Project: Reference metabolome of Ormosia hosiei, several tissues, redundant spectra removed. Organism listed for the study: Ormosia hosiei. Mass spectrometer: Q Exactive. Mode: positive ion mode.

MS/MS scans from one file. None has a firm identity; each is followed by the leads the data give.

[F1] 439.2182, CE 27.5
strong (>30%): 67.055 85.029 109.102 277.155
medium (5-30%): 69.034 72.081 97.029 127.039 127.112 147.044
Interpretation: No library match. No confident formula. Small ions: 127.112 C8H15O+, 127.039 C6H7O3+, 109.102 C8H13+, 97.029 C5H5O2+, 85.029 C4H5O2+.

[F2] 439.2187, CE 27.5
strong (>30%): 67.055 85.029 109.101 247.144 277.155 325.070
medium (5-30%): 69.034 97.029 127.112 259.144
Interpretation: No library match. No confident formula. Small ions: 127.112 C8H15O+, 109.101 C8H13+, 97.029 C5H5O2+, 85.029 C4H5O2+.

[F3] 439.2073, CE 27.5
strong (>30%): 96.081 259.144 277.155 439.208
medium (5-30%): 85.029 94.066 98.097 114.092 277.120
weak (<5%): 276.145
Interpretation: Best ion formula, uncertain: C21H31N2O8+.
Peak formulas, by exact mass: 439.208: precursor; 277.155: C15H21N2O3+ loss of C6H10O5; 276.145: C12H22NO6+ loss of C9H9NO2; 259.144: C15H19N2O2+ loss of C6H12O6; 114.092: C6H12NO+; 98.097: C6H12N+; 96.081: C6H10N+; 94.066: C6H8N+; 85.029: C4H5O2+

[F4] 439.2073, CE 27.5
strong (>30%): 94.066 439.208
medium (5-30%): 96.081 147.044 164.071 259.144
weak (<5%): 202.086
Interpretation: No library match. Tentative formulas, best first: C21H31N2O8+ (score 0.62, explains 97%). Assuming C21H31N2O8+: main product ions: 259.144 C15H19N2O2+, 202.086 C12H12NO2+, 164.071 C9H10NO2+, 147.044 C9H7O2+, 96.081 C6H10N+, 94.066 C6H8N+.

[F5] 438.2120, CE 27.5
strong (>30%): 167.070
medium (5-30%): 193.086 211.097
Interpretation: Best ion formula, uncertain: C22H32NO8+.
Possible structures for C22H28O8 [M+NH4]+ (probability): 0.21 COc1cc(CC(CO)Oc2c(OC)cc(C=CCO)cc2OC)cc(OC)c1O; 0.08 COc1cc(CC2COC(c3cc(OC)c(O)c(OC)c3)C2CO)cc(OC)c1O; 0.71 none of these
Peak formulas, by exact mass: 211.097: C11H15O4+; 193.086: C11H13O3+; 167.070: C9H11O3+

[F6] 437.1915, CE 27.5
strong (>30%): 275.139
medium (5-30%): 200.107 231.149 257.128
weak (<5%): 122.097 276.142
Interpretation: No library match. Tentative formulas, best first: C21H29N2O8+ (score 0.59, explains 86%). The first would be C21H28N2O8 as [M+H]+. Assuming C21H29N2O8+: main product ions: 275.139 C15H19N2O3+, 257.128 C15H17N2O2+, 231.149 C14H19N2O+, 200.107 C13H14NO+, 122.097 C8H12N+. Neutral losses: C6H10O5 to 275.139.

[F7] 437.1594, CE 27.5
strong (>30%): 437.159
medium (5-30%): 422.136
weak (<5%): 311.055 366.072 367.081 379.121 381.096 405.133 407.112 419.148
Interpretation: Ion C25H25O7+, likely [M+H]+ of C25H24O7; structure open.
Peak formulas, by exact mass: 437.159: precursor; 422.136: C24H22O7+•; 419.148: C25H23O6+ loss of H2O; 407.112: C23H19O7+ loss of C2H6; 405.133: C24H21O6+ loss of CH4O; 381.096: C21H17O7+ loss of C4H8; 367.081: C20H15O7+ loss of C5H10; 311.055: C17H11O6+ loss of C8H14O

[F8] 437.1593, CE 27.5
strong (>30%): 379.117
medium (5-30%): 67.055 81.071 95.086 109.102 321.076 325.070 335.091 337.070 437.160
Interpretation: Ion C25H25O7+, likely [M+H]+ of C25H24O7; structure open.
Peak formulas, by exact mass: 437.160: precursor; 379.117: C22H19O6+ loss of C3H6O; 337.070: C19H13O6+ loss of C6H12O; 335.091: C20H15O5+ loss of C5H10O2; 325.070: C18H13O6+ loss of C7H12O; 321.076: C19H13O5+ loss of C6H12O2; 109.102: C8H13+; 95.086: C7H11+; 81.071: C6H9+; 67.055: C5H7+
